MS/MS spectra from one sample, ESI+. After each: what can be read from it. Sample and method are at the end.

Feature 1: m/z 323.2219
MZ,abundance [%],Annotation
95.086,53,C7H11+
107.086,66,C8H11+
109.101,35,C8H13+
119.086,51,C9H11+
121.101,40,
133.101,54,C10H13+
161.096,68,C11H13O+
179.107,37,C11H15O2+
181.122,42,C11H17O2+
287.202,100,
Ion C19H31O4+, likely [M+H]+ of C19H30O4; structure open. It comes off at 513 s.

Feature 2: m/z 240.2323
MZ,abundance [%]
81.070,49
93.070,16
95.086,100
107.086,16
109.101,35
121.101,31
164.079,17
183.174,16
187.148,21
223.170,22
Formula candidates: C15H30NO+ 0.60. Under C15H30NO+: fragment formulas: 183.174 C12H23O+, 109.101 C8H13+, 107.086 C8H11+, 95.086 C7H11+, 93.070 C7H9+, 81.070 C6H9+. It comes off at 517 s.

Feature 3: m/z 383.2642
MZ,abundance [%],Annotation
75.044,76,C3H7O2+
97.065,39,C6H9O+
113.060,42,C6H9O2+
115.075,66,C6H11O2+
117.091,31,C6H13O2+
133.086,100,C6H13O3+
173.117,50,C9H17O3+
191.128,39,C9H19O4+
348.151,27,
366.161,29,
[M+H]+ of C18H38O8; a weak lead is CC(O)COC(C)COCC(COCC(C)OC(C)CO)OCC(C)O or something close to it. It comes off at 313 s.

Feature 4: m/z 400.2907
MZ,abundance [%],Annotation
75.044,62,C3H7O2+
113.060,36,C6H9O2+
115.075,66,C6H11O2+
133.086,100,C6H13O3+
173.118,52,C9H17O3+
191.128,49,C9H19O4+
319.154,38,
347.149,48,
365.160,59,
383.264,51,C18H39O8+ (loss of NH3)
[M+NH4]+ of C18H38O8; a weak lead is CC(O)COC(C)COCC(COCC(C)OC(C)CO)OCC(C)O or something close to it. It comes off at 313 s.

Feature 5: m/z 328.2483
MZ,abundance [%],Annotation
97.065,13,C6H9O+
99.044,100,C5H7O2+
125.060,32,C7H9O2+
133.101,8,C10H13+
135.117,9,C10H15+
139.075,8,C8H11O2+
167.143,14,C11H19O+
191.143,10,
233.154,11,C15H21O2+ (loss of C3H13NO2)
251.164,16,C15H23O3+ (loss of C3H11NO)
Composition C18H34NO4+; not identified further. A better scan would help confirm this. It comes off at 498 s.

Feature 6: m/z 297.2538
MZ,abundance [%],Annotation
81.070,13,C6H9+
93.070,12,C7H9+
95.086,17,C7H11+
107.086,17,C8H11+
109.101,22,C8H13+
119.086,16,C9H11+
135.117,12,C10H15+
145.101,13,C11H13+
154.123,100,C9H16NO+
171.149,63,C9H19N2O+
[M+H]+ of C17H32N2O2; a weak lead is 2-(N-butylpropionamido)-N-cyclohexylbutanamide, CCCCN(C(=O)CC)C(CC)C(=O)NC1CCCCC1 or something close to it. A better scan would help confirm this. It comes off at 532 s.
Ranked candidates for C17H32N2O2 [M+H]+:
  2-(N-butylpropionamido)-N-cyclohexylbutanamide, CCCCN(C(=O)CC)C(CC)C(=O)NC1CCCCC1: 0.11
  not listed: 0.89

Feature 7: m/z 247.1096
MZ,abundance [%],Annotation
93.070,7,C7H9+
95.049,100,C6H7O+
99.044,11,C5H7O2+
109.065,10,C7H9O+
113.060,6,C6H9O2+
124.087,25,
133.101,11,C10H13+
135.080,10,C9H11O+
153.091,8,C9H13O2+ (loss of C4H2N2O)
229.122,6,
Ion C13H15N2O3+, likely [M+H]+ of C13H14N2O3; structure open. It comes off at 422 s.

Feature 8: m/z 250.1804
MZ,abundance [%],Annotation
105.070,4,C8H9+
145.101,15,C11H13+
173.096,10,C12H13O+ (loss of C3H11NO)
190.168,4,
191.107,100,C12H15O2+ (loss of C3H9N)
204.183,4,
209.117,15,
215.107,4,
233.154,5,C15H21O2+ (loss of NH3)
250.184,21,
Ion C15H24NO2+, likely [M+NH4]+ of C15H20O2; structure open. It comes off at 544 s.

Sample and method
Source given for the study: environmental samples
Instrument: Q Exactive
Study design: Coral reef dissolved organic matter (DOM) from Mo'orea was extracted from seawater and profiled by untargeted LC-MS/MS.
Material: seawater DOM (PPL extract)
Method: Q Exactive LC-MS/MS, PPL extract
Setting: coral reef, Mo'orea
Dataset: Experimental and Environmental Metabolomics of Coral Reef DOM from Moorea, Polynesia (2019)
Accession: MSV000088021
